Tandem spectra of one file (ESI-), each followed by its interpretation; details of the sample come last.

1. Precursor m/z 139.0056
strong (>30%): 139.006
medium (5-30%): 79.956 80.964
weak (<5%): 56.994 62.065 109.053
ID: Likely inorganic or metal-containing ion. Confidence 0.80. It comes off at 27.3 min. Collision energy 35.

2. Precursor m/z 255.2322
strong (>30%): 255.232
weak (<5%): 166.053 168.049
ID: Ion formula probably C16H31O2-. It comes off at 27.4 min. Collision energy 35.

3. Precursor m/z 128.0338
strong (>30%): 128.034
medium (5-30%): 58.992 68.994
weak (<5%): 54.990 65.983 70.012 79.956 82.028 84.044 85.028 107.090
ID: Precursor loses HNCO to 85.028, CO2 to 84.044, CH2O2 to 82.028. No formula scored well. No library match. It comes off at 28.0 min. Collision energy 35.

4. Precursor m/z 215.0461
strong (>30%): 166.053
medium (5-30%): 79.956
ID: Formula candidates: C11H7N2O3- (score 0.60, explains 70%). Top candidate: [M-H]- of C11H8N2O3. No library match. It comes off at 27.5 min. Collision energy 35.

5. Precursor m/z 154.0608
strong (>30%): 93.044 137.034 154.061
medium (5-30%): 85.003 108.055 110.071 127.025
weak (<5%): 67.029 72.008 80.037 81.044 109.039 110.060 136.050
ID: Ion formula probably C6H8N3O2-. The call may need more than this one scan. It comes off at 27.9 min. Collision energy 35.

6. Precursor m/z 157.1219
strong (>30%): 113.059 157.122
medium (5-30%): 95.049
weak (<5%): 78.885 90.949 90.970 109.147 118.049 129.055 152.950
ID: Formula candidates: C9H17O2- (score 0.55, explains 28%). Top candidate: [M-H]- of C9H18O2. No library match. It comes off at 27.6 min. Collision energy 35.

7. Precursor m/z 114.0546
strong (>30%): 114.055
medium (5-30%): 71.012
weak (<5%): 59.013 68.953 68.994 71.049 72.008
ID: Precursor loses C3H6 to 72.008, HNCO to 71.049. Fragments with one fitting formula: 72.008 C2H2NO2-, 59.013 C2H3O2-. No formula scored well. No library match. It comes off at 27.9 min. Collision energy 35.

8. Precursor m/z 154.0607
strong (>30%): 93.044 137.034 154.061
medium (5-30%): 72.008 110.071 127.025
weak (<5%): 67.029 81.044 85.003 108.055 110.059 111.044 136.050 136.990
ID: Ion formula probably C6H8N3O2-. The call may need more than this one scan. It comes off at 27.5 min. Collision energy 35.

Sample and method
Species: Saccharomyces cerevisiae
Instrument: Thermo Q Exactive Orbitrap
Sample: extract: 80% methanol; genotype: wild type; material: yeast cells; medium: yeast Synthetic Complete Medium
Project: A pathogenic role for histone H3 copper reductase activity in a yeast model of Friedreich’s Ataxia
Repository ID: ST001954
